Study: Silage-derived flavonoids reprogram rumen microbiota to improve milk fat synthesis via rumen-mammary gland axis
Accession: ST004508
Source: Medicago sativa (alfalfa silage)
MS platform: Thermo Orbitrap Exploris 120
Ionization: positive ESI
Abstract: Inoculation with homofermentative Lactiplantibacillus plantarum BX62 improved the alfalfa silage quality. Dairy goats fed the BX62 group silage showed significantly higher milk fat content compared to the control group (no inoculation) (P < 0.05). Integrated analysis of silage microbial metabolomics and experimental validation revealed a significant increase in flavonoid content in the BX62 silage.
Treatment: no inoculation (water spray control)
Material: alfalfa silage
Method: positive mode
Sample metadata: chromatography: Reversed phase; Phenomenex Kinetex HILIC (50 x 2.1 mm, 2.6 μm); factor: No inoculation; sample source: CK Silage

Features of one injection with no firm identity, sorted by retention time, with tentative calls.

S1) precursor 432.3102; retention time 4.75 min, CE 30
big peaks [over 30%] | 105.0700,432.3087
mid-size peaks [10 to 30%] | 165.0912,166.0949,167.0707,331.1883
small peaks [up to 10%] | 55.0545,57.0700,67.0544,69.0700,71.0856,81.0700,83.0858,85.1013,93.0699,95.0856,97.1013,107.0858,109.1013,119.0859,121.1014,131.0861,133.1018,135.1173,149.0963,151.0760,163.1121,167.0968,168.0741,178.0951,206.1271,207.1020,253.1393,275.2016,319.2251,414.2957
Ion formula probably C24H43NNaO4+. (p = 0.53).
Peak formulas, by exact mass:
  m/z 432.3087 C24H43NNaO4+ precursor
  m/z 331.1883 C18H28NaO4+
  m/z 319.2251 C18H32NaO3+
  m/z 207.1020 C12H15O3+
  m/z 167.0707 C9H11O3+
  m/z 165.0912 C10H13O2+
  m/z 163.1121 C11H15O+
  m/z 151.0760 C9H11O2+
  m/z 149.0963 C10H13O+
  m/z 135.1173 C10H15+
  m/z 133.1018 C10H13+
  m/z 131.0861 C10H11+
  m/z 121.1014 C9H13+
  m/z 119.0859 C9H11+
  m/z 109.1013 C8H13+
  m/z 107.0858 C8H11+
  m/z 105.0700 C8H9+
  m/z 97.1013 C7H13+
  m/z 95.0856 C7H11+
  m/z 93.0699 C7H9+
  m/z 85.1013 C6H13+
  m/z 83.0858 C6H11+
  m/z 81.0700 C6H9+
  m/z 71.0856 C5H11+
  m/z 69.0700 C5H9+
  m/z 67.0544 C5H7+
  m/z 57.0700 C4H9+
  m/z 55.0545 C4H7+

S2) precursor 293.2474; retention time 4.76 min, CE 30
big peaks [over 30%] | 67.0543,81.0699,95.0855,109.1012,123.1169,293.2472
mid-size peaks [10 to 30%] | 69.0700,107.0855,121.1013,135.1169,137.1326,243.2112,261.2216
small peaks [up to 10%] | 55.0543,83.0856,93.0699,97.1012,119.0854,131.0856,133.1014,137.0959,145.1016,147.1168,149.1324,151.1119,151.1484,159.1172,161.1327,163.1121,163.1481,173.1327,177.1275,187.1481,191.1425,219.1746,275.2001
Tentatively the lipid FA 18:3 methyl ester (C19H32O2, [M+H]+). (p = 0.59).
Peak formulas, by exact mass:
  m/z 293.2472 C19H33O2+ precursor
  m/z 261.2216 C18H29O+ (loss of CH4O)
  m/z 243.2112 C18H27+ (loss of CH6O2)
  m/z 219.1746 C15H23O+ (loss of C4H10O)
  m/z 191.1425 C13H19O+
  m/z 177.1275 C12H17O+
  m/z 163.1481 C12H19+
  m/z 163.1121 C11H15O+
  m/z 161.1327 C12H17+
  m/z 159.1172 C12H15+
  m/z 151.1484 C11H19+
  m/z 151.1119 C10H15O+
  m/z 149.1324 C11H17+
  m/z 147.1168 C11H15+
  m/z 145.1016 C11H13+
  m/z 137.1326 C10H17+
  m/z 137.0959 C9H13O+
  m/z 135.1169 C10H15+
  m/z 133.1014 C10H13+
  m/z 131.0856 C10H11+
  m/z 123.1169 C9H15+
  m/z 121.1013 C9H13+
  m/z 119.0854 C9H11+
  m/z 109.1012 C8H13+
  m/z 107.0855 C8H11+
  m/z 97.1012 C7H13+
  m/z 95.0855 C7H11+
  m/z 93.0699 C7H9+
  m/z 83.0856 C6H11+
  m/z 81.0699 C6H9+
  m/z 69.0700 C5H9+
  m/z 67.0543 C5H7+
  m/z 55.0543 C4H7+

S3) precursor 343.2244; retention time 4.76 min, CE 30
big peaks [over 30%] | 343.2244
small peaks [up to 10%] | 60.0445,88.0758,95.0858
Composition C20H32NaO3+; not identified further. Another ion of the same compound would help confirm this.

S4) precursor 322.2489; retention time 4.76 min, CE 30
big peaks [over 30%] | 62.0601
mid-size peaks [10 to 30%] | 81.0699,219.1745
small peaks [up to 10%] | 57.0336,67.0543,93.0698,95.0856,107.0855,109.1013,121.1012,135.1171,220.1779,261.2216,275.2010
Ion formula probably C18H32N3O2+. The call may need more than this one scan. (p = 0.68) The spectrum may be mixed.
Peak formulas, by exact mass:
  m/z 219.1745 C15H23O+
  m/z 135.1171 C10H15+
  m/z 121.1012 C9H13+
  m/z 109.1013 C8H13+
  m/z 107.0855 C8H11+
  m/z 95.0856 C7H11+
  m/z 93.0698 C7H9+
  m/z 81.0699 C6H9+
  m/z 67.0543 C5H7+
  m/z 62.0601 C2H8NO+
  m/z 57.0336 C3H5O+

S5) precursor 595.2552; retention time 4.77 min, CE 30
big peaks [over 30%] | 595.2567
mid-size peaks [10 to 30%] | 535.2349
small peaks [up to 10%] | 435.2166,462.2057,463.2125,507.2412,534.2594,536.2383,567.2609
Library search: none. No formula scored well. Precursor loses CO to 567.2609, C2H4O2 to 535.2349.

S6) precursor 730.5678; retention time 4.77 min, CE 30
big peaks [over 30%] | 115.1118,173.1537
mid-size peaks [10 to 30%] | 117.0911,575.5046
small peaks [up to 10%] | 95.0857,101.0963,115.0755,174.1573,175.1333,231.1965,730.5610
Likely formula C37H76O12 ([M+NH4]+, ion C37H80NO12+). Likely class: Organooxygen compounds. (p = 0.90).
Structure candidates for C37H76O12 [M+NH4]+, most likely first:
  CCCCOCC(C)OCC(C)OCC(C)OCC(C)OCC(C)OCC(C)OCC(C)OCC(C)OCC(C)OCC(C)OCC(C)O: 38%
  CCCCOC(C)COC(C)COC(C)COC(C)COC(C)COC(C)COC(C)COC(C)COC(C)COC(C)COC(C)CO: 13%
  CCCCOCCCOCCCOCCCOCCCOCCCOCCCOCCCOCCCOCCCOCCCOCCCO: 3%
  something else: 46%
Peak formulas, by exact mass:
  m/z 730.5610 C37H80NO12+ precursor
  m/z 175.1333 C9H19O3+
  m/z 173.1537 C10H21O2+
  m/z 117.0911 C6H13O2+
  m/z 115.1118 C7H15O+
  m/z 115.0755 C6H11O2+
  m/z 101.0963 C6H13O+
  m/z 95.0857 C7H11+

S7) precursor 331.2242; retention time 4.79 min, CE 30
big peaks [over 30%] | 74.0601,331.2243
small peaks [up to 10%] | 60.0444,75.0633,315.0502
Composition C19H32NaO3+; not identified further. Another ion of the same compound would help confirm this.

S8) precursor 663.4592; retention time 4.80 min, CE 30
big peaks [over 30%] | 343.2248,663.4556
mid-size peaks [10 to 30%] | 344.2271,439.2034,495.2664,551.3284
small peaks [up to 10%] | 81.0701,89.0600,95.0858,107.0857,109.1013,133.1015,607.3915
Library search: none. Formula candidates: C35H68O9P+, score 0.61. Top candidate: [M+H]+ of C35H67O9P. Assuming C35H68O9P+: peaks explained: 343.2248 C15H36O6P+, 133.1015 C10H13+, 109.1013 C8H13+, 107.0857 C8H11+, 95.0858 C7H11+, 81.0701 C6H9+.

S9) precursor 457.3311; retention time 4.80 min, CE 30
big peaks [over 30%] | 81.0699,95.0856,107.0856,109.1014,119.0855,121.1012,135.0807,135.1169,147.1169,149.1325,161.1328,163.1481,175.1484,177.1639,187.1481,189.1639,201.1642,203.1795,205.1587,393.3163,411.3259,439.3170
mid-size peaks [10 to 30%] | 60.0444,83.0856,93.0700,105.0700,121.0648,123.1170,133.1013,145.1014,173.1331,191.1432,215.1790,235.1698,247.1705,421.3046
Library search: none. No formula scored well. Precursor loses CH2O2 to 411.3259, CH2O2 + H2O to 393.3163. Small ions: 163.1481 C12H19+, 161.1328 C12H17+, 149.1325 C11H17+, 147.1169 C11H15+, 145.1014 C11H13+, 135.1169 C10H15+, 135.0807 C9H11O+, 133.1013 C10H13+, 123.1170 C9H15+, 121.1012 C9H13+, 121.0648 C8H9O+, 119.0855 C9H11+, 109.1014 C8H13+, 107.0856 C8H11+, 105.0700 C8H9+, 95.0856 C7H11+, 93.0700 C7H9+, 83.0856 C6H11+, 81.0699 C6H9+, 60.0444 C2H6NO+.

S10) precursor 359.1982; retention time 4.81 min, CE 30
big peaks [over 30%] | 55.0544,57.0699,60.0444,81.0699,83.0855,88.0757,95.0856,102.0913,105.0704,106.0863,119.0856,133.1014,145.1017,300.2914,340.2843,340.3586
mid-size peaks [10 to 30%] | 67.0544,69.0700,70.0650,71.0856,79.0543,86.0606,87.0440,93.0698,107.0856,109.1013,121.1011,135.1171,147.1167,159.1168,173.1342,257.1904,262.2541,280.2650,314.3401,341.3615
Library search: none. No formula scored well. Small ions: 159.1168 C12H15+, 147.1167 C11H15+, 145.1017 C11H13+, 135.1171 C10H15+, 133.1014 C10H13+, 121.1011 C9H13+, 119.0856 C9H11+, 109.1013 C8H13+, 107.0856 C8H11+, 106.0863 C4H12NO2+, 105.0704 C8H9+, 102.0913 C5H12NO+, 95.0856 C7H11+, 93.0698 C7H9+, 88.0757 C4H10NO+, 87.0440 C4H7O2+, 83.0855 C6H11+, 81.0699 C6H9+, 79.0543 C6H7+, 71.0856 C5H11+, 70.0650 C4H8N+, 69.0700 C5H9+, 67.0544 C5H7+, 60.0444 C2H6NO+, 57.0699 C4H9+, 55.0544 C4H7+.

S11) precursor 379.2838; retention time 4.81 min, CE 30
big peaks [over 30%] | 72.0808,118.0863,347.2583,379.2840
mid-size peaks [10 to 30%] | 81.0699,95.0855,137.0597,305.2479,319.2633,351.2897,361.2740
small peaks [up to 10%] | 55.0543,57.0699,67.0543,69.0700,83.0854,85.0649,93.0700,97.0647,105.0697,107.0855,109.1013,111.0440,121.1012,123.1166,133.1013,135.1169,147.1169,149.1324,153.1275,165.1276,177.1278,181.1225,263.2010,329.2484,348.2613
Composition C23H39O4+; not identified further. This scan alone may not settle the call. (p = 0.97).
Peak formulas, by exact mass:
  m/z 379.2840 C23H39O4+ precursor
  m/z 361.2740 C23H37O3+ (loss of H2O)
  m/z 351.2897 C22H39O3+ (loss of CO)
  m/z 347.2583 C22H35O3+ (loss of CH4O)
  m/z 329.2484 C22H33O2+ (loss of CH6O2)
  m/z 319.2633 C21H35O2+ (loss of C2H4O2)
  m/z 305.2479 C20H33O2+ (loss of C3H6O2)
  m/z 263.2010 C17H27O2+
  m/z 181.1225 C11H17O2+
  m/z 177.1278 C12H17O+
  m/z 165.1276 C11H17O+
  m/z 153.1275 C10H17O+
  m/z 149.1324 C11H17+
  m/z 147.1169 C11H15+
  m/z 137.0597 C8H9O2+
  m/z 135.1169 C10H15+
  m/z 133.1013 C10H13+
  m/z 123.1166 C9H15+
  m/z 121.1012 C9H13+
  m/z 111.0440 C6H7O2+
  m/z 109.1013 C8H13+
  m/z 107.0855 C8H11+
  m/z 105.0697 C8H9+
  m/z 97.0647 C6H9O+
  m/z 95.0855 C7H11+
  m/z 93.0700 C7H9+
  m/z 85.0649 C5H9O+
  m/z 83.0854 C6H11+
  m/z 81.0699 C6H9+
  m/z 69.0700 C5H9+
  m/z 67.0543 C5H7+
  m/z 57.0699 C4H9+
  m/z 55.0543 C4H7+

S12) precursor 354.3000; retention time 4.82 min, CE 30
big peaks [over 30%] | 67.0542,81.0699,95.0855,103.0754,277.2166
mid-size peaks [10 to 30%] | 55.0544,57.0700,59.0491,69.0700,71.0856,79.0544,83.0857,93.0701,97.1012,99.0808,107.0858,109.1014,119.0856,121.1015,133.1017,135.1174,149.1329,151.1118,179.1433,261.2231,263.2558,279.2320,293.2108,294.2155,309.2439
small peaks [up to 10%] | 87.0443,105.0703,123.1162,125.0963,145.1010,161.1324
Likely formula C21H36O3 ([M+NH4]+, ion C21H40NO3+). (p = 0.85).
Peak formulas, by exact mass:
  m/z 279.2320 C18H31O2+ (loss of C3H9NO)
  m/z 277.2166 C18H29O2+ (loss of C3H11NO)
  m/z 179.1433 C12H19O+
  m/z 161.1324 C12H17+
  m/z 151.1118 C10H15O+
  m/z 149.1329 C11H17+
  m/z 145.1010 C11H13+
  m/z 135.1174 C10H15+
  m/z 133.1017 C10H13+
  m/z 125.0963 C8H13O+
  m/z 123.1162 C9H15+
  m/z 121.1015 C9H13+
  m/z 119.0856 C9H11+
  m/z 109.1014 C8H13+
  m/z 107.0858 C8H11+
  m/z 105.0703 C8H9+
  m/z 103.0754 C5H11O2+
  m/z 99.0808 C6H11O+
  m/z 97.1012 C7H13+
  m/z 95.0855 C7H11+
  m/z 93.0701 C7H9+
  m/z 87.0443 C4H7O2+
  m/z 83.0857 C6H11+
  m/z 81.0699 C6H9+
  m/z 79.0544 C6H7+
  m/z 71.0856 C5H11+
  m/z 69.0700 C5H9+
  m/z 67.0542 C5H7+
  m/z 59.0491 C3H7O+
  m/z 57.0700 C4H9+
  m/z 55.0544 C4H7+

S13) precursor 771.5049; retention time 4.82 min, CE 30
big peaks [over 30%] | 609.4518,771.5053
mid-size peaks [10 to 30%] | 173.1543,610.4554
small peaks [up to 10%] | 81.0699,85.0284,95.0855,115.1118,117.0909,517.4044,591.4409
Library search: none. No formula scored well. Precursor loses C6H10O5 to 609.4518. Small ions: 117.0909 C6H13O2+, 115.1118 C7H15O+, 95.0855 C7H11+.

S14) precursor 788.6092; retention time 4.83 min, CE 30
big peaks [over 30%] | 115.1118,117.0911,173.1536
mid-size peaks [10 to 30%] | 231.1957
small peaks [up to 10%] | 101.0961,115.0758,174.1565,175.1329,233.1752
Likely formula C40H82O13 ([M+NH4]+, ion C40H86NO13+). Likely class: Organooxygen compounds. (p = 0.86).
Structure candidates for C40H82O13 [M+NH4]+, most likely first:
  CCCCOCC(C)OCC(C)OCC(C)OCC(C)OCC(C)OCC(C)OCC(C)OCC(C)OCC(C)OCC(C)OCC(C)OCC(C)O: 49%
  CCCCOC(C)COC(C)COC(C)COC(C)COC(C)COC(C)COC(C)COC(C)COC(C)COC(C)COC(C)COC(C)CO: 15%
  something else: 36%
Peak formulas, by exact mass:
  m/z 233.1752 C12H25O4+
  m/z 231.1957 C13H27O3+
  m/z 175.1329 C9H19O3+
  m/z 173.1536 C10H21O2+
  m/z 117.0911 C6H13O2+
  m/z 115.1118 C7H15O+
  m/z 115.0758 C6H11O2+
  m/z 101.0961 C6H13O+

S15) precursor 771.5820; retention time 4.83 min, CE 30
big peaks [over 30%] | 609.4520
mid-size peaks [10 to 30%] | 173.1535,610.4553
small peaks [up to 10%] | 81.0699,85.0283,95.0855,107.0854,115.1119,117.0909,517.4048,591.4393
Ion formula probably C40H83O13+. Another ion of the same compound would help confirm this. The spectrum may be mixed.

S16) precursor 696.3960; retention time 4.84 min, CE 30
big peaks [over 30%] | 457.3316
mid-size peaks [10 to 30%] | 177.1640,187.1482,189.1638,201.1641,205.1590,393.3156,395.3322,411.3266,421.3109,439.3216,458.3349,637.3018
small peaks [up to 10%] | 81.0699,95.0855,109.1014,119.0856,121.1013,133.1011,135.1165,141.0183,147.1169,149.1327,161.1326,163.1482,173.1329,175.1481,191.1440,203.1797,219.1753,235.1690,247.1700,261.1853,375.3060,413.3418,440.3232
[M+NH4]+ of C36H54O12; probably Medicagenic acid 3-O-b-glucuronide, CC1(C)CCC2(C(=O)O)CCC3(C)C(=CCC4C5(C)CC(O)C(OC6OC(C(=O)O)C(O)C(O)C6O)C(C)(C(=O)O)C5CCC43C)C2C1 or a near isomer. (p = 0.80).
Structure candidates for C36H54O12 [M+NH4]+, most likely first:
  Medicagenic acid 3-O-b-glucuronide, CC1(C)CCC2(C(=O)O)CCC3(C)C(=CCC4C5(C)CC(O)C(OC6OC(C(=O)O)C(O)C(O)C6O)C(C)(C(=O)O)C5CCC43C)C2C1: 10%
  something else: 90%
Peak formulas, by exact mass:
  m/z 457.3316 C29H45O4+
  m/z 439.3216 C29H43O3+
  m/z 421.3109 C29H41O2+
  m/z 413.3418 C28H45O2+
  m/z 411.3266 C28H43O2+
  m/z 393.3156 C28H41O+
  m/z 261.1853 C17H25O2+
  m/z 247.1700 C16H23O2+
  m/z 235.1690 C15H23O2+
  m/z 219.1753 C15H23O+
  m/z 205.1590 C14H21O+
  m/z 203.1797 C15H23+
  m/z 201.1641 C15H21+
  m/z 191.1440 C13H19O+
  m/z 189.1638 C14H21+
  m/z 187.1482 C14H19+
  m/z 177.1640 C13H21+
  m/z 175.1481 C13H19+
  m/z 173.1329 C13H17+
  m/z 163.1482 C12H19+
  m/z 161.1326 C12H17+
  m/z 149.1327 C11H17+
  m/z 147.1169 C11H15+
  m/z 141.0183 C6H5O4+
  m/z 135.1165 C10H15+
  m/z 133.1011 C10H13+
  m/z 121.1013 C9H13+
  m/z 119.0856 C9H11+
  m/z 109.1014 C8H13+
  m/z 95.0855 C7H11+
  m/z 81.0699 C6H9+
